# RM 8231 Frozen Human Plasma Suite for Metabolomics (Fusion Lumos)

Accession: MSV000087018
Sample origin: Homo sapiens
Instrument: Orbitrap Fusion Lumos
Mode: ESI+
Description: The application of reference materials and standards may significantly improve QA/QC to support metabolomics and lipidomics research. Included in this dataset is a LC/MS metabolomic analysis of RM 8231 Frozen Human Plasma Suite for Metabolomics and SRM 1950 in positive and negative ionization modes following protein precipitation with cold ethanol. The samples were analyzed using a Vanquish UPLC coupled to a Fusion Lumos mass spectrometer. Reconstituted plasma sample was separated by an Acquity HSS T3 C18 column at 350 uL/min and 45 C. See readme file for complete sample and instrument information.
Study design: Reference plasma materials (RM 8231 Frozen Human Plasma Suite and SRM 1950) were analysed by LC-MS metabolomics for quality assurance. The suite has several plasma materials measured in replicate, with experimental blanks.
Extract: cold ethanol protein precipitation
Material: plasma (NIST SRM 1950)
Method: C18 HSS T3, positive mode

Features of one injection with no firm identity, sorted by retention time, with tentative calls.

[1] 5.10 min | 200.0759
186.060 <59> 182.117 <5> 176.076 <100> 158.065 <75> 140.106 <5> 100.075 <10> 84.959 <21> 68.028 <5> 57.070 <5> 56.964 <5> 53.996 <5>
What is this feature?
Neutral losses: C2H2O to 158.065. No formula scored well. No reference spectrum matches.

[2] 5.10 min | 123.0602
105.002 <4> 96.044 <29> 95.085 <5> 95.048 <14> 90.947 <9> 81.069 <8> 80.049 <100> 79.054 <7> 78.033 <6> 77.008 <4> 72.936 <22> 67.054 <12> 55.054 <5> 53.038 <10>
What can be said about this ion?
No formula scored well. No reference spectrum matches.

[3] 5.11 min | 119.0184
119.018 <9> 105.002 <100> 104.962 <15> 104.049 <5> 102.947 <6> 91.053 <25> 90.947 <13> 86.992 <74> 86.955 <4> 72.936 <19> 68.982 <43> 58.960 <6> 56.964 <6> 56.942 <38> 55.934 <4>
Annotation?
Likely magnesium adduct ion: MgC2H7O4+. Confidence 0.87.

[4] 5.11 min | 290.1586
290.159 <30> [C13H24NO6+ precursor] 231.085 <22> [C10H15O6+ loss of C3H9N] 213.075 <10> [C10H13O5+ loss of C3H11NO] 144.101 <4> [C7H14NO2+ loss of C6H10O4] 129.054 <31> [C6H9O3+ loss of C7H15NO3] 103.038 <7> [C4H7O3+ loss of C9H17NO3] 101.059 <25> [C5H9O2+ loss of C8H15NO4] 85.028 <100> [C4H5O2+] 60.080 <21> [C3H10N+] 57.033 <5> [C3H5O+]
Identity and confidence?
A weak lead: CAR 6:1;O2, C13H23NO6, [M+H]+. Confidence 0.76.

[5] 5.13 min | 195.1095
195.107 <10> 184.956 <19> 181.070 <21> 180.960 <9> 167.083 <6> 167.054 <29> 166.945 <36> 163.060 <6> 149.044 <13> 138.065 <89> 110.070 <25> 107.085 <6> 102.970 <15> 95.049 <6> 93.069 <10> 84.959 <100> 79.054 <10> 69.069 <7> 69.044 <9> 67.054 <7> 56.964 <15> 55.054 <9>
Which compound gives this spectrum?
Fragments with one fitting formula: 138.065 C6H8N3O+, 69.069 C5H9+, 69.044 C3H5N2+, 67.054 C5H7+, 55.054 C4H7+. No formula scored well. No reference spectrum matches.

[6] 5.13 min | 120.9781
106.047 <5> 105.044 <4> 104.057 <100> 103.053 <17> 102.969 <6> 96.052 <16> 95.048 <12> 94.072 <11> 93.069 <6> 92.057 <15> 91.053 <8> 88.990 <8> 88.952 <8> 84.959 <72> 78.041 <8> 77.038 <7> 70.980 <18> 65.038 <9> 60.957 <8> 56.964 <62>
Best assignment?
No formula scored well. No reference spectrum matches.

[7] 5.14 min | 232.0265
173.080 <6> 152.070 <83> [C8H10NO2+ (piece *Oc1ccc(NC(C)=O)cc1)] 110.059 <57> [C6H8NO+ loss of C2H2O4S] 85.028 <100> [C4H5O2+ loss of C4H5NO3S] 60.080 <7>
Annotation?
[M+H]+ of C8H9NO5S, probably Paracetamol sulfate, CC(=O)Nc1ccc(OS(=O)(=O)O)cc1. Likely class: Organic sulfuric acids and derivatives. Confidence 0.80.
Structure candidates for C8H9NO5S [M+H]+, most likely first: 0.80 Paracetamol sulfate, CC(=O)Nc1ccc(OS(=O)(=O)O)cc1; 0.20 none of these

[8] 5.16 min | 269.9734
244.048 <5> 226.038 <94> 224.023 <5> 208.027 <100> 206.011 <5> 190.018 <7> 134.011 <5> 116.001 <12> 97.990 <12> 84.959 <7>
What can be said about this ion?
Reads as metal adduct ion. Confidence 0.67.

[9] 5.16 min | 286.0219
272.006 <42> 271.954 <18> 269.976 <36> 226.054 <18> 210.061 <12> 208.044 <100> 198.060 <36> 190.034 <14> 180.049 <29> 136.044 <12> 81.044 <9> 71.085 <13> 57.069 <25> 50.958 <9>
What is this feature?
Fragments with one fitting formula: 81.044 C4H5N2+, 71.085 C5H11+, 57.069 C4H9+. No formula scored well. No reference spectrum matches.

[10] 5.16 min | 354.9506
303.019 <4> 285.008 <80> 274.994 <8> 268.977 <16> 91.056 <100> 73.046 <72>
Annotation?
Reads as siloxane background ion. Confidence 0.95.

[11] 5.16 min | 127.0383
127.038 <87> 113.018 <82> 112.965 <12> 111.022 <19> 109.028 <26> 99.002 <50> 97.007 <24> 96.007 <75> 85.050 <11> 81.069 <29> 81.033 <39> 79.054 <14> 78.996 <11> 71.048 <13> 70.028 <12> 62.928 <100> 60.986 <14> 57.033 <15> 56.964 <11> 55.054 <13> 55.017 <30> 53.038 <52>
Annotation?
Tentative composition C6H7O3+. Much of the strong signal is not assigned to this ion.

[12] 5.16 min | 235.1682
235.168 <100> [C15H23O2+ precursor] 179.105 <46> [C11H15O2+ loss of C4H8] 123.043 <6> [C7H7O2+ loss of C8H16] 105.069 <4> [C8H9+ loss of C7H14O2] 95.085 <8> [C7H11+ loss of C8H12O2] 93.069 <4> [C7H9+ loss of C8H14O2] 84.959 <19> 81.069 <9> [C6H9+ loss of C9H14O2] 67.054 <5> [C5H7+ loss of C10H16O2] 57.069 <99> [C4H9+ loss of C11H14O2] 56.964 <8>
Identity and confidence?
[M+H]+ of C15H22O2; a weak lead is 3,5-Ditert-butyl-4-hydroxybenzaldehyde, CC(C)(C)c1cc(C=O)cc(C(C)(C)C)c1O or something close to it. Confidence 0.52.
Structure candidates for C15H22O2 [M+H]+, most likely first: 0.36 3,5-Ditert-butyl-4-hydroxybenzaldehyde, CC(C)(C)c1cc(C=O)cc(C(C)(C)C)c1O; 0.12 3,5-Di-tert-butylsalicylaldehyde, CC(C)(C)c1cc(C=O)c(O)c(C(C)(C)C)c1; 0.52 none of these

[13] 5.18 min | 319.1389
302.113 <9> 285.087 <10> 187.086 <8> 170.059 <53> [C11H8NO+ loss of C4H11N3O3] 159.091 <100> [C10H11N2+ loss of C5H8N2O4] 132.080 <24> [C9H10N+ loss of C6H9N3O4] 130.064 <14> [C9H8N+ loss of C6H11N3O4] 98.983 <9> 87.054 <6> [C3H7N2O+]
Which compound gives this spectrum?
Likely Trp-Asn, NC(=O)CC(NC(=O)C(N)Cc1c[nH]c2ccccc12)C(=O)O or a close isomer (C15H18N4O4, [M+H]+). Confidence 0.78.
Structure candidates for C15H18N4O4 [M+H]+, most likely first: 0.78 Trp-Asn, NC(=O)CC(NC(=O)C(N)Cc1c[nH]c2ccccc12)C(=O)O; 0.22 none of these

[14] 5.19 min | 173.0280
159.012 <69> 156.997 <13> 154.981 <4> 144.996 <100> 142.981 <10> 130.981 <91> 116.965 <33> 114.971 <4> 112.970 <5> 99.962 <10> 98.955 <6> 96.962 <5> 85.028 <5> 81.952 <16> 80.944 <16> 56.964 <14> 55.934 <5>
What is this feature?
Reads as inorganic or metal-containing ion. Confidence 0.80.

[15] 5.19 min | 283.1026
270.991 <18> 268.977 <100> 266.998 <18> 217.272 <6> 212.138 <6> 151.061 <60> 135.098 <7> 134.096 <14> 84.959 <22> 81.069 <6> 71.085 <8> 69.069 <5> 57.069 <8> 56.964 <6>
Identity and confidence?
Neutral losses: C5H8O4 to 151.061. Fragments with one fitting formula: 151.061 C6H7N4O+, 134.096 C9H12N+, 81.069 C6H9+, 71.085 C5H11+, 69.069 C5H9+, 57.069 C4H9+. No formula scored well. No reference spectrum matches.

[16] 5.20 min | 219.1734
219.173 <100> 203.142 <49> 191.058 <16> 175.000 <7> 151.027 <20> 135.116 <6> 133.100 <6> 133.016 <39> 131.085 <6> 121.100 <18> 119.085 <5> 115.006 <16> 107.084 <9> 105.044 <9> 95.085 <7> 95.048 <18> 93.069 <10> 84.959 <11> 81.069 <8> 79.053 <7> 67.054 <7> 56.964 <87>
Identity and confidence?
Ion formula C15H23O+; adduct and structure open.

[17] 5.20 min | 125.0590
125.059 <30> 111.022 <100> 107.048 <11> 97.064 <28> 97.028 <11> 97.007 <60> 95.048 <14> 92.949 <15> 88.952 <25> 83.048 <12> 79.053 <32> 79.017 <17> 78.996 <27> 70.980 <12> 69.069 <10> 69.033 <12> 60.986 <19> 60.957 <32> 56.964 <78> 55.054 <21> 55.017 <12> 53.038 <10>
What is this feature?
Ion C7H9O2+, likely [M+H]+ of C7H8O2; structure open. Much of the strong signal is not assigned to this ion.

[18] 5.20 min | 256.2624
256.262 <100> [C16H34NO+ precursor] 232.202 <3> 214.929 <3> 186.128 <3> 117.842 <3> 116.106 <4> [C6H14NO+ loss of C10H20] 102.090 <13> [C5H12NO+ loss of C11H22] 88.075 <16> [C4H10NO+ loss of C12H24] 84.959 <11> 81.069 <3> [C6H9+ loss of C10H25NO] 74.059 <4> [C3H8NO+ loss of C13H26] 71.085 <7> [C5H11+ loss of C11H23NO] 69.069 <5> [C5H9+ loss of C11H25NO] 69.019 <3> 59.914 <3> 57.069 <22> [C4H9+ loss of C12H25NO]
Best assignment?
Likely Palmitamide, CCCCCCCCCCCCCCCC(N)=O or a close isomer (C16H33NO, [M+H]+). Likely class: Fatty Acyls. Confidence 0.75.
Structure candidates for C16H33NO [M+H]+, most likely first: 0.43 Palmitamide, CCCCCCCCCCCCCCCC(N)=O; 0.57 none of these

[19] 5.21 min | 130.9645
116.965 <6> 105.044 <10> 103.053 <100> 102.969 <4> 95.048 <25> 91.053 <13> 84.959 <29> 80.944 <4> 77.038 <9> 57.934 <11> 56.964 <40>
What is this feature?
Likely calcium adduct ion: CaC2H3O4+. Confidence 0.85.

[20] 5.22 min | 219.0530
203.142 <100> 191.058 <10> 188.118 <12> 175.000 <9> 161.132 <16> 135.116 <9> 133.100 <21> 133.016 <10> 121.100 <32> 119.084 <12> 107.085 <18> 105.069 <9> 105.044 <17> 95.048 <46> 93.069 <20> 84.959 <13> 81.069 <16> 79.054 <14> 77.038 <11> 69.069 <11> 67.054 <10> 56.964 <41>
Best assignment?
Fragments with one fitting formula: 105.044 C6H5N2+, 95.048 C6H7O+, 81.069 C6H9+, 79.054 C6H7+, 77.038 C6H5+, 69.069 C5H9+, 67.054 C5H7+. No formula scored well. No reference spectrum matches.

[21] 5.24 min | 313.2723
313.274 <44> [C19H37O3+ precursor] 300.064 <9> 299.062 <79> 283.030 <30> 281.050 <7> 267.000 <14> 123.117 <9> [C9H15+ loss of C10H22O3] 109.101 <12> [C8H13+] 102.970 <7> 97.101 <13> [C7H13+] 95.085 <27> [C7H11+] 89.059 <6> 85.101 <33> [C6H13+] 84.959 <63> 83.085 <15> [C6H11+] 81.070 <24> [C6H9+] 71.085 <61> [C5H11+] 69.070 <18> [C5H9+] 67.054 <13> [C5H7+] 57.070 <100> [C4H9+] 57.033 <30> [C3H5O+] 55.054 <10> [C4H7+]
Which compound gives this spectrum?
A weak lead: MG 16:0, C19H38O4, [M+H-H2O]+. Confidence 0.63.

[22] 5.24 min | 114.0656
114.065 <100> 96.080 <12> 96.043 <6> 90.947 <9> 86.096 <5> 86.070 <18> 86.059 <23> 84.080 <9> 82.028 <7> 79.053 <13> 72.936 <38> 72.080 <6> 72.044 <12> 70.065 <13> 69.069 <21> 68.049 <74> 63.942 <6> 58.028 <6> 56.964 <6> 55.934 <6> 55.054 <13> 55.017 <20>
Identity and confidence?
Ion C4H8N3O+, likely [M+H]+ of C4H7N3O; structure open.
